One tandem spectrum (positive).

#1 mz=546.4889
[62.0603,4595] (C2H8NO+)
[95.0856,533] (C7H11+)
[262.2534,723] (C18H32N+)
[263.2571,814]
[266.2481,6138] (C17H32NO+)
[284.2585,2622] (C17H34NO2+)
[306.2793,10000] (C20H36NO+)
[307.2847,1054]
[324.2897,1735] (C20H38NO2+)
[546.4814,524]
Assignment: Ion formula probably C35H64NO3+. Estimated probability 0.81. It comes off at 10.6 min.

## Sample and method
Sample origin: Alternaria
Acquired on: Q Exactive
Preparation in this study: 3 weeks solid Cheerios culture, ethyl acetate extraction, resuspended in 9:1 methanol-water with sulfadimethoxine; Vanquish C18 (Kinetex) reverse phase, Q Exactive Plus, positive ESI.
This injection: method: C18 reverse phase, positive ESI, Q Exactive; material: fungal culture extract; extract: ethyl acetate; time: 3 weeks
Project: Chemical and Genetic Fungal Diversity
